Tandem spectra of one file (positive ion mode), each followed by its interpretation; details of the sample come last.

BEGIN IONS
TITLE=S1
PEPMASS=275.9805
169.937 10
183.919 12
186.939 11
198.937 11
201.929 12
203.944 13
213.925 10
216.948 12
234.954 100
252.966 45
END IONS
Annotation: Likely inorganic or metal-containing ion. This scan alone may not settle the call. (p = 0.78). Observed at 10.4 min.

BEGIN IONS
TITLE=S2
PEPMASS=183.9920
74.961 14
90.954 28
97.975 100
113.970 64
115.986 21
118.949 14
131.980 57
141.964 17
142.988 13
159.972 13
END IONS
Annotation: Likely inorganic or metal-containing ion. (p = 0.80). Observed at 10.4 min.

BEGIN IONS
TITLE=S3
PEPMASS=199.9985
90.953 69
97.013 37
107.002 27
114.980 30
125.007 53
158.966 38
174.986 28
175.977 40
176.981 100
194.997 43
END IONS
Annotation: Likely inorganic or metal-containing ion. (p = 0.80). Observed at 10.4 min.

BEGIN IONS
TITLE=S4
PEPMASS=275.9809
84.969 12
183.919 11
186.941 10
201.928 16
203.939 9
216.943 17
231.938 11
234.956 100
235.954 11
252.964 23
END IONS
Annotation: Likely inorganic or metal-containing ion. This scan alone may not settle the call. (p = 0.78). Observed at 10.4 min.

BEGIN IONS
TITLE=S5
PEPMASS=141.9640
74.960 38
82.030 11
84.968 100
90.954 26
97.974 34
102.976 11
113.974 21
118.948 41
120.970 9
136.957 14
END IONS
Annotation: Likely inorganic or metal-containing ion. (p = 0.80). Observed at 10.4 min.

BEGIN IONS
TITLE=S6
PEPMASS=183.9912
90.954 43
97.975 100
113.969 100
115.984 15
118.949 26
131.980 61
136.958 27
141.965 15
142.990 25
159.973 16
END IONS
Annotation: Likely inorganic or metal-containing ion. (p = 0.80). Observed at 10.4 min.

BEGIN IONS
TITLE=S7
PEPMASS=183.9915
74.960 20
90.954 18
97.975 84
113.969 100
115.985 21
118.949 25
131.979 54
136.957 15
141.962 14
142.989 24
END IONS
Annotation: Likely inorganic or metal-containing ion. (p = 0.80). Observed at 10.5 min.

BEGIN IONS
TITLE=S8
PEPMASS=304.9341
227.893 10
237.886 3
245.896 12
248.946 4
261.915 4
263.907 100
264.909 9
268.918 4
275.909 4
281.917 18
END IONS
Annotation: Likely inorganic or metal-containing ion. (p = 0.80). Observed at 10.5 min.

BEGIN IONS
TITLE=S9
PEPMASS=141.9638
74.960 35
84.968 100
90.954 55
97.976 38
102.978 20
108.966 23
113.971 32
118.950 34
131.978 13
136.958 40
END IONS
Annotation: Likely inorganic or metal-containing ion. (p = 0.80). Observed at 10.5 min.

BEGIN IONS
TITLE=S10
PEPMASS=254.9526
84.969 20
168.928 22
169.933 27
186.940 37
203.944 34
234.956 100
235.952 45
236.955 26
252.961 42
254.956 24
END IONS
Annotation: Likely inorganic or metal-containing ion. This scan alone may not settle the call. (p = 0.78). Observed at 10.5 min.

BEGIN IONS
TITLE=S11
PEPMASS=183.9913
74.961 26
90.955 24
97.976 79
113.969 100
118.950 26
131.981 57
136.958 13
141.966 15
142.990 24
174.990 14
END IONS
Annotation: Likely inorganic or metal-containing ion. (p = 0.80). Observed at 10.5 min.

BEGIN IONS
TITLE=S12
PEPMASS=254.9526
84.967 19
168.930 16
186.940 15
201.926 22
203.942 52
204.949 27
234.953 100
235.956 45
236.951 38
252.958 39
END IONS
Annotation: Likely inorganic or metal-containing ion. This scan alone may not settle the call. (p = 0.78). Observed at 10.5 min.

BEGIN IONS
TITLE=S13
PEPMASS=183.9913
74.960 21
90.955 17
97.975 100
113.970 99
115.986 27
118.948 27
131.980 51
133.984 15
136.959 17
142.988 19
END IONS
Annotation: Likely inorganic or metal-containing ion. (p = 0.80). Observed at 10.5 min.

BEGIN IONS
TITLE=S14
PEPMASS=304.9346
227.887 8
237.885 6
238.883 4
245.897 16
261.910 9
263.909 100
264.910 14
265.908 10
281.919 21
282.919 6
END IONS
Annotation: Likely inorganic or metal-containing ion. (p = 0.80). Observed at 10.5 min.

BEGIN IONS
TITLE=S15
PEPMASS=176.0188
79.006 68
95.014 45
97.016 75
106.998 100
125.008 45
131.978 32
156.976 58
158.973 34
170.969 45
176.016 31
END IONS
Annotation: Candidate ion formulas, none certain: C5H6NO6+ (score 0.22, explains 33%). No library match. Observed at 10.5 min.

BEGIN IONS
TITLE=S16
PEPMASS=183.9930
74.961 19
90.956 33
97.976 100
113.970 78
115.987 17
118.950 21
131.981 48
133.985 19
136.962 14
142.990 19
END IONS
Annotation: Likely inorganic or metal-containing ion. (p = 0.80). Observed at 10.5 min.

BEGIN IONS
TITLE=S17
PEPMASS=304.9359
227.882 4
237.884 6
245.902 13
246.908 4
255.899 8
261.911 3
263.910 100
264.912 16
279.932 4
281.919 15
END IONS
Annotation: Likely inorganic or metal-containing ion. (p = 0.80). Observed at 10.5 min.

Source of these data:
Organism or sample type: Mus musculus
Mass spectrometer: impact
This injection: extract: organic (dichloromethane:methanol 3:1); material: ear tissue, lesion-adjacent edge or matched edge; treatment: uninfected control; time: 8 weeks post-infection
Title: Leishmania major ear infection Apr 2017
Tags: cutaneous leishmaniasis, ear
